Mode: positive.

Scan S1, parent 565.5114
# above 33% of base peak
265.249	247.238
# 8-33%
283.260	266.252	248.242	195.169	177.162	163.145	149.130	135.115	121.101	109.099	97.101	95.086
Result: Low-mass fragments fit 121.101 C9H13+, 97.101 C7H13+, 95.086 C7H11+. Retention time: 568 s.

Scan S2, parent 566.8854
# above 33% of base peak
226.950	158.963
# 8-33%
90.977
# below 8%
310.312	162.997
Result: Reads as inorganic or metal-containing ion. (p = 0.80). Retention time: 666 s.

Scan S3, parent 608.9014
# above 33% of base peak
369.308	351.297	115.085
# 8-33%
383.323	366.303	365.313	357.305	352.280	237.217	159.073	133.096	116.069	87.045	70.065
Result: Low-mass fragments fit 87.045 C4H7O2+, 70.065 C4H8N+. Retention time: 555 s.

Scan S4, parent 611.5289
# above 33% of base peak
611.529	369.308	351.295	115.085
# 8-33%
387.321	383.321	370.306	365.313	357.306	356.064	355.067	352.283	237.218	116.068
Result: No annotation. Retention time: 558 s.

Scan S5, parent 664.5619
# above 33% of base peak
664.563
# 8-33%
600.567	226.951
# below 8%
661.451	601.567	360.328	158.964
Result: Reads as inorganic or metal-containing ion. (p = 0.80). Retention time: 695 s.

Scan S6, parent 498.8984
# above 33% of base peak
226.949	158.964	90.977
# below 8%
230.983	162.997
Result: Reads as inorganic or metal-containing ion. (p = 0.80). Retention time: 720 s.

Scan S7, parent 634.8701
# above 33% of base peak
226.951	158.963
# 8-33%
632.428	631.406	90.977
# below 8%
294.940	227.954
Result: Reads as inorganic or metal-containing ion. (p = 0.80). Retention time: 709 s.

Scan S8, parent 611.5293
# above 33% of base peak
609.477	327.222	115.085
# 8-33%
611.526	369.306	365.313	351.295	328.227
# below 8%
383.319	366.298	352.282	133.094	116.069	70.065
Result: Low-mass fragments fit 70.065 C4H8N+. Retention time: 569 s.

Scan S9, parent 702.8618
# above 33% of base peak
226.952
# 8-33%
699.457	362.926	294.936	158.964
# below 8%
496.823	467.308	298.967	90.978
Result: Likely salt cluster ion: C7H14O21P2Na9+. A better scan would help confirm this. (p = 0.74). Retention time: 719 s.

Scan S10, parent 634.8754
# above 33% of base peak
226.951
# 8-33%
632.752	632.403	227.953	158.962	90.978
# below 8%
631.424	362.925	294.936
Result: Reads as inorganic or metal-containing ion. (p = 0.80). Retention time: 706 s.

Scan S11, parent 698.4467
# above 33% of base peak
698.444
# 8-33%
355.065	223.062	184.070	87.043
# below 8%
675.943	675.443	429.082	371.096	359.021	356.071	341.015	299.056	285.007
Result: Reads as siloxane background ion. (p = 0.95). Retention time: 572 s.

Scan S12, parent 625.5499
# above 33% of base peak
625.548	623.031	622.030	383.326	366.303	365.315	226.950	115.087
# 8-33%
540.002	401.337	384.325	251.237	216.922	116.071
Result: Ion C37H73N2O5+, likely [M+H]+ of C37H72N2O5; structure open. Class: Carboxylic acids and derivatives. (p = 0.97). Retention time: 736 s.
Candidates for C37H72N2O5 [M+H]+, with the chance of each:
Ornithine-containing lipid, CC(C)CCCCCCCCCCCC(=O)OC(CCCCCCCCCCCC(C)C)CC(=O)NC(CCCN)C(=O)O: 15%
CCCCCCCCCCCCCCC(CC(=O)NC(CCCN)C(=O)O)OC(=O)CCCCCCCCCCCC(C)C (in silico): 3%
something else: 82%

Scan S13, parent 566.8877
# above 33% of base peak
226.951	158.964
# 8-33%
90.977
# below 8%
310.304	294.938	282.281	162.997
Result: Reads as inorganic or metal-containing ion. (p = 0.80). Retention time: 730 s.

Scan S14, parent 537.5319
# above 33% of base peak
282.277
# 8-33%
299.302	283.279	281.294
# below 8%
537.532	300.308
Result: Tentative composition C34H69N2O2+. A better scan would help confirm this. Retention time: 687 s.

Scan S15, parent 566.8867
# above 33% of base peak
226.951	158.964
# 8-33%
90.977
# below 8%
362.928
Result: Reads as inorganic or metal-containing ion. (p = 0.80). Retention time: 739 s.

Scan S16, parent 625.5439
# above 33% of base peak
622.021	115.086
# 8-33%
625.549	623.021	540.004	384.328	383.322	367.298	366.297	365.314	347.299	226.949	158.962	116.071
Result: Low-mass fragments fit 116.071 C5H10NO2+, 115.086 C5H11N2O+. Retention time: 638 s.

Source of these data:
Sample origin: Mus musculus
Mass spectrometer: maXis
Preparation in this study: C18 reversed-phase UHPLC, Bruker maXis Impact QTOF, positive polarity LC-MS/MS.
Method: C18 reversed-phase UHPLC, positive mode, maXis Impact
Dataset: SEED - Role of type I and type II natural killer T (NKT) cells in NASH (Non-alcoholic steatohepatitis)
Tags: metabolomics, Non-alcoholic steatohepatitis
